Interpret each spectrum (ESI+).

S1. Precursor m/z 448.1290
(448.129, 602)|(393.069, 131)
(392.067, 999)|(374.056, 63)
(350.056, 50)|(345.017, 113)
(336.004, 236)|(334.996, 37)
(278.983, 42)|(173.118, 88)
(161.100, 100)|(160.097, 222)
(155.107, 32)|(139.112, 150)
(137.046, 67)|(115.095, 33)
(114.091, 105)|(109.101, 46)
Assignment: Ranked ion formulas (unconfirmed): C19H22N5O6S+ 0.08. Losses from the precursor: C4H8 to 392.067. Fragments with one fitting formula: 173.118 C9H17O3+, 160.097 C7H14NO3+, 139.112 C9H15O+, 137.046 C5H5N4O+, 114.091 C6H12NO+. RT = 263 s

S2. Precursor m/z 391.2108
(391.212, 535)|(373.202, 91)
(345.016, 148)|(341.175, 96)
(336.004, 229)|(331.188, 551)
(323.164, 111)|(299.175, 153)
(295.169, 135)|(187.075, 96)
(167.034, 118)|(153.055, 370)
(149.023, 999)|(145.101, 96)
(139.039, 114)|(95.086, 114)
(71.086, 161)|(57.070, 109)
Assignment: Ion C22H31O6+, likely [M+H]+ of C22H30O6; structure open. This scan alone may not settle the call. RT = 276 s.
Peak assignments: 57.070 C4H9+ | 71.086 C5H11+ | 95.086 C7H11+ | 139.039 C7H7O3+ | 145.101 C11H13+ | 149.023 C8H5O3+ | 153.055 C8H9O3+ | 167.034 C8H7O4+ | 187.075 C12H11O2+ | 295.169 C20H23O2+ loss of C2H8O4 | 323.164 C21H23O3+ loss of CH8O3 | 341.175 C21H25O4+ loss of CH6O2 | 373.202 C22H29O5+ loss of H2O | 391.212 C22H31O6+ (precursor)

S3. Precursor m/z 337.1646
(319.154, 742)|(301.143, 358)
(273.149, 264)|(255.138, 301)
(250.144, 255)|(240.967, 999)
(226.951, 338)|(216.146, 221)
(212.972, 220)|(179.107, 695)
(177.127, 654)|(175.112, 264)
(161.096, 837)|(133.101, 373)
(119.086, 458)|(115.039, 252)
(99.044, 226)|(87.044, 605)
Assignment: Ion C18H25O6+, likely [M+H]+ of C18H24O6; structure open. RT = 259 s.
Peak assignments: 87.044 C4H7O2+ | 99.044 C5H7O2+ | 115.039 C5H7O3+ | 119.086 C9H11+ | 133.101 C10H13+ | 161.096 C11H13O+ loss of C7H12O5 | 175.112 C12H15O+ loss of C6H10O5 | 177.127 C12H17O+ loss of C6H8O5 | 179.107 C11H15O2+ loss of C7H10O4 | 255.138 C17H19O2+ loss of CH6O4 | 273.149 C17H21O3+ loss of CH2O2 + H2O | 301.143 C18H21O4+ loss of 2 H2O | 319.154 C18H23O5+ loss of H2O
Possible structures for C18H24O6 [M+H]+ (probability): Dihydrotetrodecamycin, CC1OC(=O)C2=C1OC1C(O)C3(O)CCCCC3C(C)(C2=O)C1C (0.05) | CC(CCC(=O)O)C1=CCC2(C)OC3=C(CC12)C(=O)C(O)CC3O (in silico) (0.03) | none of these (0.92)

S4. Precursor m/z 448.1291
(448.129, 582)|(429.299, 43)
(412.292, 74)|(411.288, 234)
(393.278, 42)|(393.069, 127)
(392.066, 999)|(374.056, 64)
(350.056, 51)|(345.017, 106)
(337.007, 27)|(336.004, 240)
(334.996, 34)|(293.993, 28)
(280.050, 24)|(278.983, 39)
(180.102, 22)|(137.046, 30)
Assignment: Likely metal adduct ion. RT = 284 s

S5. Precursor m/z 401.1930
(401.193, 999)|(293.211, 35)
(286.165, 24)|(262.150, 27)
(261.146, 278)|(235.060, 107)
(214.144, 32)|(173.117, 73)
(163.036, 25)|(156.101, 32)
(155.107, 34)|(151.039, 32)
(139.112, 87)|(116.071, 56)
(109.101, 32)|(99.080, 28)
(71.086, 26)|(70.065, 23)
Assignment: Tentative composition C21H30NaO6+. RT = 267 s.
Peak assignments: 71.086 C5H11+ | 99.080 C6H11O+ | 109.101 C8H13+ | 139.112 C9H15O+ | 151.039 C8H7O3+ | 155.107 C9H15O2+ | 163.036 C7H8NaO3+ | 173.117 C9H17O3+ | 235.060 C12H11O5+ loss of C9H19NaO | 261.146 C14H22NaO3+ loss of C7H8O3 | 293.211 C18H29O3+ loss of C3HNaO3 | 401.193 C21H30NaO6+ (precursor)

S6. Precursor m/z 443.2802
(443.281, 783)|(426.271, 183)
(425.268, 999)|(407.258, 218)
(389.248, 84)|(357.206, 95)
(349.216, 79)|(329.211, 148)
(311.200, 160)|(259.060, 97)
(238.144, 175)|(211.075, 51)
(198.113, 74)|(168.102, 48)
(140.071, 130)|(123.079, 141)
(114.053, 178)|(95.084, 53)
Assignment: Tentative composition C27H39O5+. This scan alone may not settle the call. RT = 243 s.
Peak assignments: 211.075 C14H11O2+ | 259.060 C14H11O5+ loss of C13H28 | 311.200 C21H27O2+ loss of C6H12O3 | 329.211 C21H29O3+ loss of C6H10O2 | 349.216 C24H29O2+ loss of C3H10O3 | 357.206 C22H29O4+ loss of C5H10O | 389.248 C27H33O2+ loss of 3 H2O | 407.258 C27H35O3+ loss of 2 H2O | 425.268 C27H37O4+ loss of H2O | 443.281 C27H39O5+ (precursor)

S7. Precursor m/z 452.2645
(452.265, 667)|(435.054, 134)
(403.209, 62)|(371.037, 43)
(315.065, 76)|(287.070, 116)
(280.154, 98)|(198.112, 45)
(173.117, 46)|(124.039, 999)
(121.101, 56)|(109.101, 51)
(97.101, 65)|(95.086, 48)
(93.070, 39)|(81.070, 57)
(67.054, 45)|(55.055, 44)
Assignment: Tentative composition C24H38NO7+. This ion alone may not settle the call. RT = 236 s.
Peak assignments: 55.055 C4H7+ | 67.054 C5H7+ | 81.070 C6H9+ | 95.086 C7H11+ | 97.101 C7H13+ | 109.101 C8H13+ | 124.039 C6H6NO2+ | 173.117 C9H17O3+ | 198.112 C10H16NO3+ | 280.154 C15H22NO4+ loss of C9H16O3 | 452.265 C24H38NO7+ (precursor)

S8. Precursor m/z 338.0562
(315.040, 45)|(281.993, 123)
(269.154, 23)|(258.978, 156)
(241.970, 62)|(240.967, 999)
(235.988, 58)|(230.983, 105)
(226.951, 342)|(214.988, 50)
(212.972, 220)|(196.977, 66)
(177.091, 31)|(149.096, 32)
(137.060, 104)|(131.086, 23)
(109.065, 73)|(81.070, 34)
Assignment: Likely inorganic or metal-containing ion. RT = 284 s

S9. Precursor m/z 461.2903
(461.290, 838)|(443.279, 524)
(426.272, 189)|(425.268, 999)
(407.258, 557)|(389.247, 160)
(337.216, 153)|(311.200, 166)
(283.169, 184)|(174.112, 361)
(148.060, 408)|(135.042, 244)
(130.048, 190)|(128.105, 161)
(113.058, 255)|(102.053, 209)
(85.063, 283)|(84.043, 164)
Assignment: Ion formula C27H41O6+; adduct and structure open. This scan alone may not settle the call. RT = 262 s

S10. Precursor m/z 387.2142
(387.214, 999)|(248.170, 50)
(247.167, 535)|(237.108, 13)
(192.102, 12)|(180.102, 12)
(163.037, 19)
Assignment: Ion C21H32NaO5+, likely [M+Na]+ of C21H32O5; structure open. This scan alone may not settle the call. RT = 277 s.
Peak assignments: 247.167 C14H24NaO2+ loss of C7H8O3 | 387.214 C21H32NaO5+ (precursor)
Possible structures for C21H32O5 [M+Na]+ (probability): Talarolutin B, CC1CC(=O)C2=C(O1)OC1(C)CCC3C(C)(C)C(O)CC(O)C3(C)C1C2 (0.17) | Tricycloalternarene E, CC(CO)CCCC(C)C1=CCC2(C)OC3=C(CC12O)C(=O)C(O)CC3 (0.04) | Tricycloalternarene 6b, CC(CCC(O)C(C)(C)O)C1=CCC2(C)OC3=C(CC12)C(=O)C(O)CC3 (0.03) | Tricycloalternarene 6a, CC(CCC(O)C(C)(C)O)C1=CCC2(C)OC3=C(CC12)C(=O)CCC3O (0.03) | none of these (0.73)

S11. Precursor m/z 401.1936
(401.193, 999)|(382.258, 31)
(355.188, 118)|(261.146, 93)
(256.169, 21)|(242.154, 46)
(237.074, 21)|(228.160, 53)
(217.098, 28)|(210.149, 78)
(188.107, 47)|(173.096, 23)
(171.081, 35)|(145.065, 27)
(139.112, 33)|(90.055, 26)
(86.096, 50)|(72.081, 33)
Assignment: Losses from the precursor: CH2O2 to 355.188. Fragments with one fitting formula: 139.112 C9H15O+, 90.055 C3H8NO2+, 86.096 C5H12N+, 72.081 C4H10N+. Commonly read as 86.096 (leucine or isoleucine immonium), though other structures fit. RT = 256 s

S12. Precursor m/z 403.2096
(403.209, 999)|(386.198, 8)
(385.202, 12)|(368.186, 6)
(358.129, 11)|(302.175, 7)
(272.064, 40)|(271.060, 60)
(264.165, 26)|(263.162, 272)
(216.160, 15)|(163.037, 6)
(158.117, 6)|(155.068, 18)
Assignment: Ion C21H32NaO6+, likely [M+Na]+ of C21H32O6; structure open. This scan alone may not settle the call. RT = 233 s.
Peak assignments: 155.068 C6H12NaO3+ | 263.162 C14H24NaO3+ loss of C7H8O3 | 403.209 C21H32NaO6+ (precursor)

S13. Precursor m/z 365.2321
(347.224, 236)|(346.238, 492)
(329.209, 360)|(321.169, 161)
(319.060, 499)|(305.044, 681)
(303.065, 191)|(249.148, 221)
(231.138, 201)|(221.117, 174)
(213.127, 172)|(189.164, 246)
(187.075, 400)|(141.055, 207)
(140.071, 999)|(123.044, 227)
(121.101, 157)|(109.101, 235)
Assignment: Ion C21H33O5+, likely [M+H]+ of C21H32O5; structure open. RT = 229 s

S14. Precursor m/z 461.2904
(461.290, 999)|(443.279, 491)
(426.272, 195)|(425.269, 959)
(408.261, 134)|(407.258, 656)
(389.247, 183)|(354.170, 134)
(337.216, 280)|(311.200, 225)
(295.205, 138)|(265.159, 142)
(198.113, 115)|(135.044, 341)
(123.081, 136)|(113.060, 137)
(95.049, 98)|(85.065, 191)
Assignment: Ion C27H41O6+, likely [M+H]+ of C27H40O6; structure open. Class: Steroids and steroid derivatives. RT = 237 s.
Peak assignments: 85.065 C5H9O+ | 95.049 C6H7O+ | 113.060 C6H9O2+ | 123.081 C8H11O+ | 135.044 C8H7O2+ | 295.205 C21H27O+ loss of C6H14O5 | 311.200 C21H27O2+ loss of C6H14O4 | 389.247 C27H33O2+ loss of H8O4 | 407.258 C27H35O3+ loss of 3 H2O | 425.269 C27H37O4+ loss of 2 H2O | 443.279 C27H39O5+ loss of H2O | 461.290 C27H41O6+ (precursor)

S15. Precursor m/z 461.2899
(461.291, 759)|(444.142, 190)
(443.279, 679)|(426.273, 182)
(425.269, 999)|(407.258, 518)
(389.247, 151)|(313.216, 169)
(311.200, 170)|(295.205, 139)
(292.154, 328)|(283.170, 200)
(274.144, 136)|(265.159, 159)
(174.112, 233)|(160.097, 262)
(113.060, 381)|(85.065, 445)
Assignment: Ion C27H41O6+, likely [M+H]+ of C27H40O6; structure open. RT = 288 s.
Peak assignments: 85.065 C5H9O+ | 113.060 C6H9O2+ | 283.170 C19H23O2+ loss of C8H18O4 | 295.205 C21H27O+ loss of C6H14O5 | 311.200 C21H27O2+ loss of C6H14O4 | 313.216 C21H29O2+ loss of C6H12O4 | 389.247 C27H33O2+ loss of H8O4 | 407.258 C27H35O3+ loss of 3 H2O | 425.269 C27H37O4+ loss of 2 H2O | 443.279 C27H39O5+ loss of H2O | 461.291 C27H41O6+ (precursor)

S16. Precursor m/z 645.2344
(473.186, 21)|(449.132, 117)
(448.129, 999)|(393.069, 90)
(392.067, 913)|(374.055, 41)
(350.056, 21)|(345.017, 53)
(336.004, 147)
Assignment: Tentative composition C33H39O13+. The selected precursor is its M+2 isotope peak. RT = 283 s

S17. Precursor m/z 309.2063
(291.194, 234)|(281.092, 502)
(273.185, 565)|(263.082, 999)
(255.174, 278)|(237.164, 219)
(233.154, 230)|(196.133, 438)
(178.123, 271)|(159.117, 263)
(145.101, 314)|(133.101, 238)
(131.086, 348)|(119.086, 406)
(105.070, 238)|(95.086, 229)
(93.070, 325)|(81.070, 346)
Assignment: Ion formula C18H29O4+; adduct and structure open. RT = 239 s.
Peak assignments: 81.070 C6H9+ | 93.070 C7H9+ | 95.086 C7H11+ | 105.070 C8H9+ | 119.086 C9H11+ loss of C9H18O4 | 131.086 C10H11+ loss of C8H18O4 | 133.101 C10H13+ loss of C8H16O4 | 145.101 C11H13+ loss of C7H16O4 | 159.117 C12H15+ loss of C6H14O4 | 233.154 C15H21O2+ loss of C3H8O2 | 237.164 C18H21+ loss of H8O4 | 255.174 C18H23O+ loss of 3 H2O | 273.185 C18H25O2+ loss of 2 H2O

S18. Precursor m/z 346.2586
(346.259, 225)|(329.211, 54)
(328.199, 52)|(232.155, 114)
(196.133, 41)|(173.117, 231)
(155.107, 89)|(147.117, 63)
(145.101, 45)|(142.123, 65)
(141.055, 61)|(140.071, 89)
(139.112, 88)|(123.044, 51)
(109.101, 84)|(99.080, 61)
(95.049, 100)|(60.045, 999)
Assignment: Tentative composition C18H36NO5+. This ion alone may not settle the call. RT = 247 s.
Peak assignments: 60.045 C2H6NO+ | 95.049 C6H7O+ | 99.080 C6H11O+ | 109.101 C8H13+ | 123.044 C7H7O2+ | 139.112 C9H15O+ | 140.071 C7H10NO2+ | 141.055 C7H9O3+ | 142.123 C8H16NO+ | 145.101 C11H13+ | 147.117 C11H15+ loss of C7H21NO5 | 155.107 C9H15O2+ loss of C9H21NO3 | 173.117 C9H17O3+ loss of C9H19NO2 | 232.155 C11H22NO4+ loss of C7H14O | 346.259 C18H36NO5+ (precursor)

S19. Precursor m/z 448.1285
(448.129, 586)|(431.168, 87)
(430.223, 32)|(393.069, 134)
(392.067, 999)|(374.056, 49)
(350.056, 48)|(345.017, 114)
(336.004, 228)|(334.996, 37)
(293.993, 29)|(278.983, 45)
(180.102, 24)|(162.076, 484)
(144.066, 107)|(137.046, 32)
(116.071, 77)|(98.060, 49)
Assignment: Ranked ion formulas (unconfirmed): C18H28NO8P2+ 0.48. Losses from the precursor: C4H8 to 392.067. Fragments with one fitting formula: 162.076 C6H12NO4+, 144.066 C6H10NO3+, 116.071 C5H10NO2+. RT = 253 s

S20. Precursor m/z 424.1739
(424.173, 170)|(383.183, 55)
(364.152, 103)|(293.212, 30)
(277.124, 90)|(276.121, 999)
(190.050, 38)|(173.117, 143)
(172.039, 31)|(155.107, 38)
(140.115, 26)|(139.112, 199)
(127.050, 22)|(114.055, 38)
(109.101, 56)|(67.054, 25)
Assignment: Tentative composition C24H26NO6+. This scan alone may not settle the call. RT = 284 s

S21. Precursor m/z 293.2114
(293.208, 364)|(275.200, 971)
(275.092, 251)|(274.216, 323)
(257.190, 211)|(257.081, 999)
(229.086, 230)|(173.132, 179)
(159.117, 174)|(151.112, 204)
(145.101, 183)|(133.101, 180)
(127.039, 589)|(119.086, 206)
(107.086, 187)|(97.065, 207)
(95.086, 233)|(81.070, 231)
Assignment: Ion formula C18H29O3+; adduct and structure open. RT = 252 s.
Peak assignments: 81.070 C6H9+ | 95.086 C7H11+ loss of C11H18O3 | 97.065 C6H9O+ loss of C12H20O2 | 107.086 C8H11+ loss of C10H18O3 | 119.086 C9H11+ loss of C9H18O3 | 127.039 C6H7O3+ loss of C12H22 | 133.101 C10H13+ loss of C8H16O3 | 145.101 C11H13+ loss of C7H16O3 | 151.112 C10H15O+ loss of C8H14O2 | 159.117 C12H15+ loss of C6H14O3 | 173.132 C13H17+ loss of C5H12O3 | 257.190 C18H25O+ loss of 2 H2O | 293.208 C18H29O3+ (precursor)

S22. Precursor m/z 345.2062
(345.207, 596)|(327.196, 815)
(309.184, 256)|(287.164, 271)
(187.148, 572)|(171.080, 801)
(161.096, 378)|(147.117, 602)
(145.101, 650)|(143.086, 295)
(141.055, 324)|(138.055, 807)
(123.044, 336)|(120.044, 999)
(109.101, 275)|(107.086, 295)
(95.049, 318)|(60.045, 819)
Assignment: Ion formula C21H29O4+; adduct and structure open. RT = 248 s.
Peak assignments: 95.049 C6H7O+ | 107.086 C8H11+ | 109.101 C8H13+ | 123.044 C7H7O2+ | 141.055 C7H9O3+ | 143.086 C11H11+ | 145.101 C11H13+ | 147.117 C11H15+ loss of C10H14O4 | 161.096 C11H13O+ loss of C10H16O3 | 171.080 C12H11O+ loss of C9H18O3 | 187.148 C14H19+ loss of C7H10O4 | 287.164 C18H23O3+ loss of C3H6O | 309.184 C21H25O2+ loss of 2 H2O | 327.196 C21H27O3+ loss of H2O | 345.207 C21H29O4+ (precursor)

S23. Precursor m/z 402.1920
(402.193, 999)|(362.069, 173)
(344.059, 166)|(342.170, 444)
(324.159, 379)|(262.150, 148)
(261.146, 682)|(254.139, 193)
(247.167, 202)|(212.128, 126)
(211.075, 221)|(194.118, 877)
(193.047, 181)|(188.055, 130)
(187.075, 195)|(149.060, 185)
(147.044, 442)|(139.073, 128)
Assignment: Ion C22H28NO6+, likely [M+H]+ of C22H27NO6; structure open. RT = 279 s.
Peak assignments: 147.044 C9H7O2+ | 149.060 C9H9O2+ | 187.075 C12H11O2+ | 188.055 C7H10NO5+ | 194.118 C11H16NO2+ | 211.075 C14H11O2+ loss of C8H17NO4 | 212.128 C11H18NO3+ loss of C11H10O3 | 254.139 C13H20NO4+ loss of C9H8O2 | 324.159 C20H22NO3+ loss of C2H6O3 | 342.170 C20H24NO4+ loss of C2H4O2 | 402.193 C22H28NO6+ (precursor)

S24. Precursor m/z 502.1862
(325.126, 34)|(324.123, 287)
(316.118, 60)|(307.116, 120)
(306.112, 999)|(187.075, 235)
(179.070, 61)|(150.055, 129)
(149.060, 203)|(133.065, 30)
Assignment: Tentative composition C29H28NO7+. RT = 281 s.
Peak assignments: 149.060 C9H9O2+ | 150.055 C8H8NO2+ | 179.070 C10H11O3+ | 187.075 C12H11O2+ | 306.112 C19H16NO3+ loss of C10H12O4 | 316.118 C17H18NO5+ loss of C12H10O2 | 324.123 C19H18NO4+ loss of C10H10O3

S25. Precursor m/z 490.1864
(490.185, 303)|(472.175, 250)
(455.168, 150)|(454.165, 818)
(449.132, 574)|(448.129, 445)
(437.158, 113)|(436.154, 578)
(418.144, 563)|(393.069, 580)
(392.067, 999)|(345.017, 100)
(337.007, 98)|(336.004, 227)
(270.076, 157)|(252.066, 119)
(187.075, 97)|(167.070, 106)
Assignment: Likely calcium adduct ion: CaC16H38N2O10S+. RT = 272 s

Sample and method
Source: Alternaria
Instrument: Q Exactive
Extract: ethyl acetate
Method: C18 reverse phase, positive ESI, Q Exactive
Material: fungal culture extract
Time: 3 weeks
Study: Chemical and Genetic Fungal Diversity
MassIVE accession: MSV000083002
